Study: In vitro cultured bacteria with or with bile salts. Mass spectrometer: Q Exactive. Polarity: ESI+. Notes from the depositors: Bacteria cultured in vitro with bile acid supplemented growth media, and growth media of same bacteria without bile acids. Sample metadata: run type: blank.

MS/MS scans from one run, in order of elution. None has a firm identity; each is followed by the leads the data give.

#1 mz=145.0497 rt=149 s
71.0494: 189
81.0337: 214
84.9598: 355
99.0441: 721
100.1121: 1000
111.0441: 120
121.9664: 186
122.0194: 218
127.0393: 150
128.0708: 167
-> Ion formula C6H9O4+; adduct and structure open. Much of the strong signal is not assigned to this ion.

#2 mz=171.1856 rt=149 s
72.0810: 72 C4H10N+ (C6H13N lost)
88.9526: 82
89.0710: 96
100.1121: 1000 C6H14N+ (C4H9N lost)
113.1074: 85 C6H13N2+ (C4H10 lost)
130.9667: 186
142.1467: 399
148.9772: 229
149.9404: 90
171.1856: 112 C10H23N2+ (precursor)
-> Likely formula C10H22N2 ([M+H]+, ion C10H23N2+).
Structure candidates for C10H22N2 [M+H]+, most likely first: N,N,N',N'-tetraethylethene-1,2-diamine, CCN(C=CN(CC)CC)CC, p=0.17; other, p=0.83

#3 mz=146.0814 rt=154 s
71.0494: 182 C4H7O+ (C2H5NO2 lost)
81.0337: 364 C5H5O+ (CH7NO2 lost)
83.0493: 175 C5H7O+ (CH5NO2 lost)
99.0441: 439 C5H7O2+ (CH5NO lost)
100.1121: 1000
110.0602: 209 C6H8NO+ (2 H2O lost)
111.0442: 180 C6H7O2+ (H2O + NH3 lost)
123.9646: 176
128.0708: 361 C6H10NO2+ (H2O lost)
146.0814: 402 C6H12NO3+ (precursor)
-> Likely formula C6H11NO3 ([M+H]+, ion C6H12NO3+). This scan alone may not settle the call.

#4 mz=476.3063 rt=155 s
76.9824: 60
89.0598: 1000 C4H9O2+ (piece *CCOCCO)
92.0291: 60
133.0863: 591 C6H13O3+ (piece *CCOCCOCCO)
221.1380: 64 C10H21O5+ (piece *CCOCCOCCOCCOCCO)
234.8927: 62
241.1945: 70 C18H25+
328.7162: 70
336.9884: 72
469.8151: 76
-> Likely decaethylene glycol, OCCOCCOCCOCCOCCOCCOCCOCCOCCOCCO (C20H42O11, [M+NH4]+).
Structure candidates for C20H42O11 [M+NH4]+, most likely first: decaethylene glycol, OCCOCCOCCOCCOCCOCCOCCOCCOCCOCCO, p=0.81; COC(COCCOCCOCCOCCOCCOCCOCCOCCO)OC, p=0.03; other, p=0.16

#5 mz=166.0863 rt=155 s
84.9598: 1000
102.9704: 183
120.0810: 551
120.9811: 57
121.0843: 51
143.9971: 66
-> Ion formula C9H12NO2+; adduct and structure open. Much of the strong signal is not assigned to this ion.

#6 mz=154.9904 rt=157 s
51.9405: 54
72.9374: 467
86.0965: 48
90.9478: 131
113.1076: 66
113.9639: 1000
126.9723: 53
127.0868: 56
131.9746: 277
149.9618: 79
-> Reads as inorganic or metal-containing ion.

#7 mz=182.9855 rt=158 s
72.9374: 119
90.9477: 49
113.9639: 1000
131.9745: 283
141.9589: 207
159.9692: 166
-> Reads as inorganic or metal-containing ion.

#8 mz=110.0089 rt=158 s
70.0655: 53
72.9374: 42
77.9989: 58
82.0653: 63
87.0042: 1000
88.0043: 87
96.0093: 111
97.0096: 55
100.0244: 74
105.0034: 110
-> Likely magnesium adduct ion: MgC3H4NO2+.

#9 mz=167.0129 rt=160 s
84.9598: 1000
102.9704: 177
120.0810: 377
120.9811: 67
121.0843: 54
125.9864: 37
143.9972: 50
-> Likely calcium adduct ion: CaC5H7N2O2+.

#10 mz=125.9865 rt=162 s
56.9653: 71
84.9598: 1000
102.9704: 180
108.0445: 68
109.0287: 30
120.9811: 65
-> Likely calcium adduct ion: CaC3H4NO2+.

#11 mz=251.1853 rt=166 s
57.0341: 102 C3H5O+
59.0496: 1000 C3H7O+
64.9893: 52
76.0176: 57
80.9480: 64
99.9514: 63
117.0911: 182 C6H13O2+
194.7746: 60
-> Tentatively Tetrapropylene glycol, CC(O)COC(C)COC(C)COC(C)CO (C12H26O5, [M+H]+). Likely class: Organooxygen compounds.
Structure candidates for C12H26O5 [M+H]+, most likely first: Tetrapropylene glycol, CC(O)COC(C)COC(C)COC(C)CO, p=0.52; CC(O)COCC(C)OC(C)COCC(C)O, p=0.07; 1-[2-[2-(2-hydroxypropoxy)propoxy]propoxy]propan-2-ol, CC(O)COCC(C)OCC(C)OCC(C)O, p=0.06; 3-[3-[3-(3-hydroxypropoxy)propoxy]propoxy]propan-1-ol, OCCCOCCCOCCCOCCCO, p=0.04; other, p=0.31

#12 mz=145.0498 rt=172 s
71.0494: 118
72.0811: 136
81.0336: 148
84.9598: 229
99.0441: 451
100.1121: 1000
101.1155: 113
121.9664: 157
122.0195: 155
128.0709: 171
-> Ion formula C6H9O4+; adduct and structure open. Much of the strong signal is not assigned to this ion.

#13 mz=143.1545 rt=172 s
72.0811: 217 C4H10N+ (C4H9N lost)
84.9598: 669
85.0762: 112 C4H9N2+ (C4H10 lost)
98.0965: 91 C6H12N+ (C2H7N lost)
99.0441: 168
100.1121: 778 C6H14N+ (C2H5N lost)
102.9703: 125
114.1153: 1000
120.0238: 256
143.1545: 155 C8H19N2+ (precursor)
-> Likely formula C8H18N2 ([M+H]+, ion C8H19N2+).

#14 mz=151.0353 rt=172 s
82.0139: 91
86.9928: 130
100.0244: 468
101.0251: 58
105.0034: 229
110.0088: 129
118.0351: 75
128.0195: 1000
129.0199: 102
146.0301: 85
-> Likely magnesium adduct ion: MgC5H7N2O2+.

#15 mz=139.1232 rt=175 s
56.9653: 87
70.0655: 75 C4H8N+ (C4H7N lost)
72.9374: 67
74.0967: 354 C4H12N+ (C4H3N lost)
97.0761: 99 C5H9N2+ (C3H6 lost)
98.0965: 115 C6H12N+ (C2H3N lost)
111.9686: 134
113.9639: 122
116.9721: 96
139.1234: 1000 C8H15N2+ (precursor)
-> Ion formula probably C8H15N2+. This spectrum alone may not be enough to confirm it.

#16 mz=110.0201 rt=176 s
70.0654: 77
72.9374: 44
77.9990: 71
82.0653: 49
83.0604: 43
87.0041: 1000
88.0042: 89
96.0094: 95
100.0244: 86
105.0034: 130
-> Likely magnesium adduct ion: MgC2H4N3O+.

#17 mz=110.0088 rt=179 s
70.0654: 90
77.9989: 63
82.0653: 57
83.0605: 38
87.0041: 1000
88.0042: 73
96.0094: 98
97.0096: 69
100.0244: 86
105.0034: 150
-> Likely magnesium adduct ion: MgC3H4NO2+.

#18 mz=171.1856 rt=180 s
72.0810: 106 C4H10N+ (C6H13N lost)
89.0710: 67
100.1121: 1000 C6H14N+ (C4H9N lost)
101.1155: 69
113.1074: 92 C6H13N2+ (C4H10 lost)
128.1436: 71 C8H18N+ (C2H5N lost)
130.9669: 80
142.1467: 414
148.9771: 77
171.1857: 101 C10H23N2+ (precursor)
-> Likely formula C10H22N2 ([M+H]+, ion C10H23N2+).
Structure candidates for C10H22N2 [M+H]+, most likely first: N,N,N',N'-tetraethylethene-1,2-diamine, CCN(C=CN(CC)CC)CC, p=0.17; other, p=0.83

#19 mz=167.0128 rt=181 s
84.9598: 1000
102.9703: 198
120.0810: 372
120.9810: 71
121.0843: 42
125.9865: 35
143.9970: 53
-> Likely calcium adduct ion: CaC5H7N2O2+.

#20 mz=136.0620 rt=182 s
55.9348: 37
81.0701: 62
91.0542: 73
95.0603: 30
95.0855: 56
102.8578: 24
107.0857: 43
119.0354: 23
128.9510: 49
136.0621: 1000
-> Ion formula probably C5H6N5+.

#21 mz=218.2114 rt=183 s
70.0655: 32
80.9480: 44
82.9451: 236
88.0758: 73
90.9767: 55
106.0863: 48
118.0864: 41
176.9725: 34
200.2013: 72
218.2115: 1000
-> Ion formula C12H28NO2+; adduct and structure open.

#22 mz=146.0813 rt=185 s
81.0337: 192 C5H5O+ (CH7NO2 lost)
83.0492: 154 C5H7O+ (CH5NO2 lost)
99.0441: 223 C5H7O2+ (CH5NO lost)
100.0757: 132 C5H10NO+ (CH2O2 lost)
100.1121: 1000
110.0601: 193 C6H8NO+ (2 H2O lost)
111.0442: 140 C6H7O2+ (H2O + NH3 lost)
123.9646: 161
128.0708: 247 C6H10NO2+ (H2O lost)
146.0814: 254 C6H12NO3+ (precursor)
-> Likely formula C6H11NO3 ([M+H]+, ion C6H12NO3+). This scan alone may not settle the call.

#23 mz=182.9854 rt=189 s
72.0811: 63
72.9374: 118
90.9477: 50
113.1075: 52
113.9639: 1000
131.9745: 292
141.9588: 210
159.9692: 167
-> Reads as inorganic or metal-containing ion.

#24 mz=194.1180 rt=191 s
89.0598: 260
126.9722: 201
130.0171: 182
131.9513: 190
135.0444: 655 C8H7O2+ (C3H9N lost)
135.1171: 225 C10H15+ (CHNO2 lost)
149.0599: 191 C9H9O2+ (C2H7N lost)
149.9616: 242
152.0707: 255 C8H10NO2+ (C3H6 lost)
194.1181: 1000 C11H16NO2+ (precursor)
-> Likely formula C11H15NO2 ([M+H]+, ion C11H16NO2+).

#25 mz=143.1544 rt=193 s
72.0810: 232 C4H10N+ (C4H9N lost)
84.9598: 518
85.0761: 114 C4H9N2+ (C4H10 lost)
98.0965: 94 C6H12N+ (C2H7N lost)
99.0441: 113
100.1121: 764 C6H14N+ (C2H5N lost)
102.9703: 92
114.1153: 1000
120.0238: 218
143.1545: 162 C8H19N2+ (precursor)
-> Likely formula C8H18N2 ([M+H]+, ion C8H19N2+).

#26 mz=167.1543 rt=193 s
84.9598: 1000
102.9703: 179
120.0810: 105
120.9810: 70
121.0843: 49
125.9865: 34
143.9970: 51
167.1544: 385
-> Ion formula probably C10H19N2+. This spectrum alone may not be enough to confirm it. Much of the strong signal is not assigned to this ion.

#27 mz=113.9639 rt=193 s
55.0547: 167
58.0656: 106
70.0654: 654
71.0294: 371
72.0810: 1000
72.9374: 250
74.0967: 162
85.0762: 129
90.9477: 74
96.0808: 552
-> No confident match or formula.

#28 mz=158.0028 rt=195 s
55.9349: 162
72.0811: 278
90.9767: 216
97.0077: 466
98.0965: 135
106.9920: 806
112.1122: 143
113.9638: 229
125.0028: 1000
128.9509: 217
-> No confident match or formula.

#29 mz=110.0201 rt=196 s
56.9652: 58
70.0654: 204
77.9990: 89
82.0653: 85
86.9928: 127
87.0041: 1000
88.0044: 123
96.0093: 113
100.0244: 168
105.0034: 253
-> Likely magnesium adduct ion: MgC2H4N3O+.

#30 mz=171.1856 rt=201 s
72.0811: 107 C4H10N+ (C6H13N lost)
86.0965: 70 C5H12N+ (C5H11N lost)
88.9526: 52
89.0710: 54
100.1121: 1000 C6H14N+ (C4H9N lost)
101.1155: 54
113.1074: 107 C6H13N2+ (C4H10 lost)
128.1436: 68 C8H18N+ (C2H5N lost)
142.1467: 425
171.1857: 95 C10H23N2+ (precursor)
-> Likely formula C10H22N2 ([M+H]+, ion C10H23N2+).
Structure candidates for C10H22N2 [M+H]+, most likely first: N,N,N',N'-tetraethylethene-1,2-diamine, CCN(C=CN(CC)CC)CC, p=0.17; other, p=0.83
